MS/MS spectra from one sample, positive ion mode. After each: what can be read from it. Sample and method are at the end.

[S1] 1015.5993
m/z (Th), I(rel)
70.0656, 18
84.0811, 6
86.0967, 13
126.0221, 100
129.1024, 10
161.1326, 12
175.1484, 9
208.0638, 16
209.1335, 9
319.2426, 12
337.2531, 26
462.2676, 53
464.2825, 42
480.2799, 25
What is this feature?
Low-mass fragments fit 161.1326 C12H17+, 86.0967 C5H12N+, 84.0811 C5H10N+, 70.0656 C4H8N+. Possible markers: 70.0656 (proline immonium). Observed at 4.2 min.

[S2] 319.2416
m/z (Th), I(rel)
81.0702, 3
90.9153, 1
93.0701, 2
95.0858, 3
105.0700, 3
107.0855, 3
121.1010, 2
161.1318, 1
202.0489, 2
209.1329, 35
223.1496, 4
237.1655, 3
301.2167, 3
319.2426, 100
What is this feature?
Tentative composition C24H31+. This scan alone may not settle the call. Observed at 4.2 min.
Peak formulas, by exact mass: 319.2426 = C24H31+ (precursor) | 209.1329 = C16H17+ | 161.1318 = C12H17+ | 121.1010 = C9H13+ | 107.0855 = C8H11+ | 105.0700 = C8H9+ | 95.0858 = C7H11+ | 93.0701 = C7H9+ | 81.0702 = C6H9+

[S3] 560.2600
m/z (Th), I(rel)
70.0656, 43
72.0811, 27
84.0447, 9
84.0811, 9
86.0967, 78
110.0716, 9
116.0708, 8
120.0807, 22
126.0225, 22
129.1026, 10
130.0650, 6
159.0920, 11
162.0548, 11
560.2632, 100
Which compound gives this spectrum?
Low-mass fragments fit 159.0920 C10H11N2+, 130.0650 C9H8N+, 120.0807 C8H10N+, 116.0708 C5H10NO2+, 110.0716 C5H8N3+, 86.0967 C5H12N+, 84.0811 C5H10N+, 84.0447 C4H6NO+, 72.0811 C4H10N+, 70.0656 C4H8N+. Possible markers: 120.0807 (phenylalanine immonium), 86.0967 (leucine or isoleucine immonium), 70.0656 (proline immonium). Formula candidates: C28H38N3O9+ (80% of fragment height). Observed at 3.9 min.

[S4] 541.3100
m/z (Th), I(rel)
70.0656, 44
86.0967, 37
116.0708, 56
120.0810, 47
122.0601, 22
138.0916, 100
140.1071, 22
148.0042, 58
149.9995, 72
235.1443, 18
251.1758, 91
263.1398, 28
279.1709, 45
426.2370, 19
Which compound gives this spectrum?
Low-mass fragments fit 140.1071 C8H14NO+, 138.0916 C8H12NO+, 122.0601 C7H8NO+, 120.0810 C8H10N+, 116.0708 C5H10NO2+, 86.0967 C5H12N+, 70.0656 C4H8N+. Possible markers: 120.0810 (phenylalanine immonium), 86.0967 (leucine or isoleucine immonium), 70.0656 (proline immonium). Observed at 3.9 min.

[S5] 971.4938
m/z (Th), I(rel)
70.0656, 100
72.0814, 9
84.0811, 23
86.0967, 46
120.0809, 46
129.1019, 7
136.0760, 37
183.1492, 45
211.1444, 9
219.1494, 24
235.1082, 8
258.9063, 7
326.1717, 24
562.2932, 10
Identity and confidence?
Low-mass fragments fit 136.0760 C8H10NO+, 120.0809 C8H10N+, 86.0967 C5H12N+, 84.0811 C5H10N+, 72.0814 C4H10N+, 70.0656 C4H8N+. Possible markers: 136.0760 (tyrosine immonium), 120.0809 (phenylalanine immonium), 86.0967 (leucine or isoleucine immonium). Observed at 3.9 min.

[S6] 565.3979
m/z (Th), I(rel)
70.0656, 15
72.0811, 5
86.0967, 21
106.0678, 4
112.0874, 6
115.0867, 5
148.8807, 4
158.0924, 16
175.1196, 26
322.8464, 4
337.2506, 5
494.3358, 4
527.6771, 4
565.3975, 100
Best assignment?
[M+H]+ of C30H52N4O6; a weak lead is Arg-CA, CC(CCC(=O)NC(CCCNC(=N)N)C(=O)O)C1CCC2C3C(O)CC4CC(O)CCC4(C)C3CC(O)C12C or something close to it. Class: Steroids and steroid derivatives. Observed at 4.2 min.
Peak formulas, by exact mass: 565.3975 = C30H53N4O6+ (precursor) | 494.3358 = C27H46N2O6+• | 175.1196 = C6H15N4O2+ | 158.0924 = C6H12N3O2+ | 115.0867 = C5H11N2O+ | 112.0874 = C5H10N3+ | 86.0967 = C5H12N+ | 72.0811 = C4H10N+ | 70.0656 = C4H8N+

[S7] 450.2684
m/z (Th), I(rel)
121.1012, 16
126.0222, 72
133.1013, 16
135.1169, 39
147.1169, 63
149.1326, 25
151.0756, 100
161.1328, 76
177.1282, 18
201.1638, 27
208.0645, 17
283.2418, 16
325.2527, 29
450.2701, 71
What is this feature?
[M+H-2H2O]+ of C25H43NO6S; a weak lead is CC(CC(=O)NCCS(=O)(=O)O)C1CCC2C3C(O)CC4CC(O)CCC4(C)C3CCC12C or something close to it. Class: Steroids and steroid derivatives. Observed at 4.1 min.
Peak formulas, by exact mass: 450.2701 = C25H40NO4S+ (precursor) | 325.2527 = C23H33O+ | 283.2418 = C21H31+ | 208.0645 = C7H14NO4S+ | 201.1638 = C15H21+ | 177.1282 = C12H17O+ | 161.1328 = C12H17+ | 151.0756 = C9H11O2+ | 149.1326 = C11H17+ | 147.1169 = C11H15+ | 135.1169 = C10H15+ | 133.1013 = C10H13+ | 126.0222 = C2H8NO3S+ | 121.1012 = C9H13+

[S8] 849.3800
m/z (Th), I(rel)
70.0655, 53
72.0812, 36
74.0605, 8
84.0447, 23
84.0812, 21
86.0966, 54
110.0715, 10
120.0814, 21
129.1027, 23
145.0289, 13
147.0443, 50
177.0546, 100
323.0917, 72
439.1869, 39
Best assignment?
Low-mass fragments fit 120.0814 C8H10N+, 110.0715 C5H8N3+, 86.0966 C5H12N+, 84.0812 C5H10N+, 84.0447 C4H6NO+, 74.0605 C3H8NO+, 72.0812 C4H10N+, 70.0655 C4H8N+. Possible markers: 120.0814 (phenylalanine immonium), 86.0966 (leucine or isoleucine immonium), 84.0812 (lysine or pipecolate immonium). Observed at 4.0 min.

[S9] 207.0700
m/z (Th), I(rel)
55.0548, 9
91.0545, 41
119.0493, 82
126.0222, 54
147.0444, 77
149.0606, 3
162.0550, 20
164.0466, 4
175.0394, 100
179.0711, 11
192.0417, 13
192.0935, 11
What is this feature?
Probably not a sample metabolite as such: calcium adduct ion, CaC7H18NOCl+. Observed at 3.9 min.

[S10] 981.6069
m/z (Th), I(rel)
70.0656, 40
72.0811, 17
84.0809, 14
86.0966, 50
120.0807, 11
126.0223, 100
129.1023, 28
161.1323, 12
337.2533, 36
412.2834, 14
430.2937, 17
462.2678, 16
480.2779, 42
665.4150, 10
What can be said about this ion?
Low-mass fragments fit 161.1323 C12H17+, 120.0807 C8H10N+, 86.0966 C5H12N+, 84.0809 C5H10N+, 72.0811 C4H10N+, 70.0656 C4H8N+. Possible markers: 86.0966 (leucine or isoleucine immonium), 70.0656 (proline immonium). Observed at 4.0 min.

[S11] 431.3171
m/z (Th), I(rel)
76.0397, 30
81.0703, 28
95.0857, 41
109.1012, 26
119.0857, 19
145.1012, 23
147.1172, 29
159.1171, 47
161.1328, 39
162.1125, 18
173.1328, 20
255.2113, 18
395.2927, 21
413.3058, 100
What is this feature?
Composition C27H43O4+; not identified further. This scan alone may not settle the call. Observed at 4.2 min.
Peak formulas, by exact mass: 413.3058 = C27H41O3+ | 255.2113 = C19H27+ | 173.1328 = C13H17+ | 161.1328 = C12H17+ | 159.1171 = C12H15+ | 147.1172 = C11H15+ | 145.1012 = C11H13+ | 119.0857 = C9H11+ | 109.1012 = C8H13+ | 95.0857 = C7H11+ | 81.0703 = C6H9+

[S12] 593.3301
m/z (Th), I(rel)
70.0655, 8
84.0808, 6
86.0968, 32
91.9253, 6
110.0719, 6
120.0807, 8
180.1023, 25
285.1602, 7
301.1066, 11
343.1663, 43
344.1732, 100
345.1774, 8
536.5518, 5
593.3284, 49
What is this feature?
Low-mass fragments fit 120.0807 C8H10N+, 86.0968 C5H12N+, 84.0808 C5H10N+, 70.0655 C4H8N+. Possible markers: 86.0968 (leucine or isoleucine immonium). Observed at 4.3 min.

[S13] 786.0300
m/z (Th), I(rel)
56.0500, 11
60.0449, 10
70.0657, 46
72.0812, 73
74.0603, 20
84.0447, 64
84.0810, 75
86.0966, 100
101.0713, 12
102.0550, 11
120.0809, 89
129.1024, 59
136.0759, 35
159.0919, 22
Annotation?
Low-mass fragments fit 159.0919 C10H11N2+, 136.0759 C8H10NO+, 120.0809 C8H10N+, 102.0550 C4H8NO2+, 101.0713 C4H9N2O+, 86.0966 C5H12N+, 84.0810 C5H10N+, 84.0447 C4H6NO+, 74.0603 C3H8NO+, 72.0812 C4H10N+, 70.0657 C4H8N+, 60.0449 C2H6NO+, 56.0500 C3H6N+. Possible markers: 159.0919 (tryptophan immonium), 136.0759 (tyrosine immonium), 120.0809 (phenylalanine immonium). Observed at 4.1 min.

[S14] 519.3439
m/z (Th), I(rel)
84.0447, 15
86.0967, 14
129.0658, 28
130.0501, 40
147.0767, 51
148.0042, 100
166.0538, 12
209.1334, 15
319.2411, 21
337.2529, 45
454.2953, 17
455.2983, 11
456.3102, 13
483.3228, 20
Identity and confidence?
Composition C29H47N2O6+; not identified further. Class: Steroids and steroid derivatives. Observed at 4.2 min.
Peak formulas, by exact mass: 483.3228 = C29H43N2O4+ | 456.3102 = C28H42NO4+ | 454.2953 = C28H40NO4+ | 337.2529 = C24H33O+ | 209.1334 = C16H17+ | 147.0767 = C5H11N2O3+ | 130.0501 = C5H8NO3+ | 129.0658 = C5H9N2O2+ | 86.0967 = C5H12N+ | 84.0447 = C4H6NO+

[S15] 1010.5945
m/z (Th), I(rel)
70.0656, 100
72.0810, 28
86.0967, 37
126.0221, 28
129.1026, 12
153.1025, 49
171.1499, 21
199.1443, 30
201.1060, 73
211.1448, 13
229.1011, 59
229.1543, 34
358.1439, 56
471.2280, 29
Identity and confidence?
Low-mass fragments fit 171.1499 C9H19N2O+, 153.1025 C8H13N2O+, 86.0967 C5H12N+, 72.0810 C4H10N+, 70.0656 C4H8N+. Possible markers: 86.0967 (leucine or isoleucine immonium), 70.0656 (proline immonium). Observed at 4.1 min.

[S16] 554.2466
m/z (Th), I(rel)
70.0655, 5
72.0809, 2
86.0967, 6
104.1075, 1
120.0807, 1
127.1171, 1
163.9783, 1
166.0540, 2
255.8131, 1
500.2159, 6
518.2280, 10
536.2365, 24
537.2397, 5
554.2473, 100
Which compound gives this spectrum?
Losses from the precursor: H2O to 536.2365, 3 H2O to 500.2159. Low-mass fragments fit 86.0967 C5H12N+, 72.0809 C4H10N+, 70.0655 C4H8N+. Possible markers: 86.0967 (leucine or isoleucine immonium), 70.0655 (proline immonium). Observed at 4.1 min.

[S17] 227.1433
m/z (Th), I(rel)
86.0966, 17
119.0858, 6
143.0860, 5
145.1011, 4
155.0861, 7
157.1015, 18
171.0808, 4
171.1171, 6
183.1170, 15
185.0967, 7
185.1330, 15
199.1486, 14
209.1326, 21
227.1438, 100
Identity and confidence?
Losses from the precursor: H2O to 209.1326, CO to 199.1486, C2H2O to 185.1330, C3H6 to 185.0967. Low-mass fragments fit 171.1171 C13H15+, 157.1015 C12H13+, 155.0861 C12H11+, 145.1011 C11H13+, 143.0860 C11H11+, 119.0858 C9H11+. Observed at 4.1 min.

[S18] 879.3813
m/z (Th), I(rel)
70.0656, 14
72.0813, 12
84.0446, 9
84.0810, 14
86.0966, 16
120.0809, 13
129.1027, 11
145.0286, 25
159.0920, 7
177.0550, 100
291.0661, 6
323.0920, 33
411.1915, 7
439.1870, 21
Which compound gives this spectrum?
Low-mass fragments fit 159.0920 C10H11N2+, 120.0809 C8H10N+, 86.0966 C5H12N+, 84.0810 C5H10N+, 84.0446 C4H6NO+, 72.0813 C4H10N+, 70.0656 C4H8N+. Possible markers: 86.0966 (leucine or isoleucine immonium). Observed at 4.0 min.

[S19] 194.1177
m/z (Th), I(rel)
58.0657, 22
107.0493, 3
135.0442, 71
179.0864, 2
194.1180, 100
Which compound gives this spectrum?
[M]+ of C11H16NO2; best candidate, uncertain: (4-carboxyphenyl)methyl-trimethylazanium, C[N+](C)(C)Cc1ccc(C(=O)O)cc1. Observed at 4.3 min.
Candidates for C11H16NO2 [M]+, with the chance of each: (4-carboxyphenyl)methyl-trimethylazanium, C[N+](C)(C)Cc1ccc(C(=O)O)cc1: 0.58 | (3-carboxyphenyl)methyl-trimethylazanium, C[N+](C)(C)Cc1cccc(C(=O)O)c1: 0.06 | not listed: 0.36
Peak formulas, by exact mass: 194.1180 = C11H16NO2+ (precursor) | 135.0442 = C8H7O2+ | 107.0493 = C7H7O+ | 58.0657 = C3H8N+

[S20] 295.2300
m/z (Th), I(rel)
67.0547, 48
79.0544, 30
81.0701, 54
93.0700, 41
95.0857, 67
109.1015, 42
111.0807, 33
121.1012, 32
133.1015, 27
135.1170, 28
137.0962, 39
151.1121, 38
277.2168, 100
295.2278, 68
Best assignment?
Low-mass fragments fit 95.0857 C7H11+, 93.0700 C7H9+, 81.0701 C6H9+, 79.0544 C6H7+, 67.0547 C5H7+. Observed at 4.3 min.

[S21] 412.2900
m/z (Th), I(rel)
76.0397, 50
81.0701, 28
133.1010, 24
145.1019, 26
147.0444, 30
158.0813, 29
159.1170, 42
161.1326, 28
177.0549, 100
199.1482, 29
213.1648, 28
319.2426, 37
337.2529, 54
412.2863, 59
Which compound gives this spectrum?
Low-mass fragments fit 161.1326 C12H17+, 159.1170 C12H15+, 158.0813 C7H12NO3+, 145.1019 C11H13+, 133.1010 C10H13+, 81.0701 C6H9+, 76.0397 C2H6NO2+. Observed at 4.1 min.

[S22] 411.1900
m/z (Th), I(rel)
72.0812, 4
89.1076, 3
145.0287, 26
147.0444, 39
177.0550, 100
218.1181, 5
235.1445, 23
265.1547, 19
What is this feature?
[M+H]+ of C23H26N2O5, probably COc1cc(C=CC(=O)NCCCCNC(=O)C=Cc2ccc(O)cc2)ccc1O. Class: Cinnamic acids and derivatives. Observed at 4.0 min.
Candidates for C23H26N2O5 [M+H]+, with the chance of each: COc1cc(C=CC(=O)NCCCCNC(=O)C=Cc2ccc(O)cc2)ccc1O: 0.72 | Coumaroyl feruloylputrescine, COc1cc(C=CC(=O)N(CCCCN)C(=O)C=Cc2ccc(O)cc2)ccc1O: 0.04 | not listed: 0.24
Peak formulas, by exact mass: 265.1547 = C14H21N2O3+ | 235.1445 = C13H19N2O2+ | 218.1181 = C13H16NO2+ | 177.0550 = C10H9O3+ feruloyl acylium | 147.0444 = C9H7O2+ coumaroyl acylium | 145.0287 = C9H5O2+

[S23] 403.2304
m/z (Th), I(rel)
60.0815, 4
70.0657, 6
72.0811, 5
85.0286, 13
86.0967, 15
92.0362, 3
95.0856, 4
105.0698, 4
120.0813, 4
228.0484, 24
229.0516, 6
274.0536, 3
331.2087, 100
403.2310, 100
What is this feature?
Low-mass fragments fit 86.0967 C5H12N+, 85.0286 C4H5O2+, 70.0657 C4H8N+. Observed at 3.8 min.

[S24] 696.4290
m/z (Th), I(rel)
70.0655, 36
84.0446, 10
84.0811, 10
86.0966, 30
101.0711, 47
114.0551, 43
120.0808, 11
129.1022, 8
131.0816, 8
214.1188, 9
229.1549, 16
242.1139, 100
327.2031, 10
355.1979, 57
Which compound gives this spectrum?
Tentative composition C33H58N7O9+. Observed at 3.8 min.
Peak formulas, by exact mass: 327.2031 = C15H27N4O4+ | 242.1139 = C10H16N3O4+ | 229.1549 = C11H21N2O3+ | 214.1188 = C9H16N3O3+ | 131.0816 = C5H11N2O2+ | 120.0808 = C8H10N+ | 114.0551 = C5H8NO2+ | 101.0711 = C4H9N2O+ | 86.0966 = C5H12N+ | 84.0811 = C5H10N+ | 84.0446 = C4H6NO+ | 70.0655 = C4H8N+

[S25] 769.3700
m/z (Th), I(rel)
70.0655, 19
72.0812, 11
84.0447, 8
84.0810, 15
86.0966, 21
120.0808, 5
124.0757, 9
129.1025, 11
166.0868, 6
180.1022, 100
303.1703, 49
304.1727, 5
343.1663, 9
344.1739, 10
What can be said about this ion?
Low-mass fragments fit 166.0868 C9H12NO2+, 124.0757 C7H10NO+, 120.0808 C8H10N+, 86.0966 C5H12N+, 84.0810 C5H10N+, 84.0447 C4H6NO+, 72.0812 C4H10N+, 70.0655 C4H8N+. Possible markers: 86.0966 (leucine or isoleucine immonium), 70.0655 (proline immonium). Observed at 4.3 min.

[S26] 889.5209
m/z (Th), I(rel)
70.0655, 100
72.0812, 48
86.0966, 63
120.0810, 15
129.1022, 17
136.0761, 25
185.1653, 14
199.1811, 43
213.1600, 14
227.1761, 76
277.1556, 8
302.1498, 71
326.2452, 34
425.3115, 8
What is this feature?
[M+H]+ of C47H68N8O9; a weak lead is CC(C)CC(N)C(=O)NC(CC(C)C)C(=O)NC(C(=O)NC(C(=O)NC(Cc1ccc(O)cc1)C(=O)N1CCCC1C(=O)NC(Cc1c[nH]c2ccccc12)C(=O)O)C(C)C)C(C)C or something close to it. Observed at 4.0 min.
Candidates for C47H68N8O9 [M+H]+, with the chance of each: CC(C)CC(N)C(=O)NC(CC(C)C)C(=O)NC(C(=O)NC(C(=O)NC(Cc1ccc(O)cc1)C(=O)N1CCCC1C(=O)NC(Cc1c[nH]c2ccccc12)C(=O)O)C(C)C)C(C)C: 0.63 | not listed: 0.37
Peak formulas, by exact mass: 302.1498 = C16H20N3O3+ | 277.1556 = C15H21N2O3+ | 227.1761 = C12H23N2O2+ | 213.1600 = C11H21N2O2+ | 199.1811 = C11H23N2O+ | 185.1653 = C10H21N2O+ | 136.0761 = C8H10NO+ | 120.0810 = C8H10N+ | 86.0966 = C5H12N+ | 72.0812 = C4H10N+ | 70.0655 = C4H8N+

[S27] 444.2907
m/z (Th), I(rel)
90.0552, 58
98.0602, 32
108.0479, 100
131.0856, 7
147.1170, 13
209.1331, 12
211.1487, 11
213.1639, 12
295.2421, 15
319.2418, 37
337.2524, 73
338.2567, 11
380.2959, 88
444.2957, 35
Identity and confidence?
Low-mass fragments fit 147.1170 C11H15+, 131.0856 C10H11+, 98.0602 C5H8NO+, 90.0552 C3H8NO2+. Observed at 4.3 min.

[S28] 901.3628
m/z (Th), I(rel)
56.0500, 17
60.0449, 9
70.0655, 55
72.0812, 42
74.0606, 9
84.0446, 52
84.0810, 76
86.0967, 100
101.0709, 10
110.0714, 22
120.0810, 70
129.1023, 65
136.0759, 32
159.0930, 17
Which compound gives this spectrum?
Likely formula C48H54N4O12 ([M+Na]+, ion C48H54N4NaO12+). Another ion of the same compound would help confirm this. Observed at 4.3 min.
Peak formulas, by exact mass: 136.0759 = C8H10NO+ | 120.0810 = C8H10N+ | 110.0714 = C5H8N3+ | 101.0709 = C4H9N2O+ | 86.0967 = C5H12N+ | 84.0810 = C5H10N+ | 84.0446 = C4H6NO+ | 74.0606 = C3H8NO+ | 72.0812 = C4H10N+ | 70.0655 = C4H8N+ | 60.0449 = C2H6NO+ | 56.0500 = C3H6N+

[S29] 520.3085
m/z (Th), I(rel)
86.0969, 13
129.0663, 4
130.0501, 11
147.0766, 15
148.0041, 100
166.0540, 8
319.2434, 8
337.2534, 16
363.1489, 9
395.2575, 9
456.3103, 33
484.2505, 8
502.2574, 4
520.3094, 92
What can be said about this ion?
Tentative composition C27H47NNaO5S+. This scan alone may not settle the call. Observed at 4.2 min.
Peak formulas, by exact mass: 520.3094 = C27H47NNaO5S+ (precursor) | 456.3103 = C26H43NNaO4+ | 166.0540 = C5H12NO3S+ | 148.0041 = C2H7NNaO3S+ | 130.0501 = C5H8NO3+ | 86.0969 = C5H12N+

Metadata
Source: Mus musculus
MS platform: Q Exactive
Run details: material: ileum; extract: methanol-water (1:1); method: reverse phase C18, positive ESI, Q Exactive
Project: ABX 3D Mouse Plates 1-16
Repository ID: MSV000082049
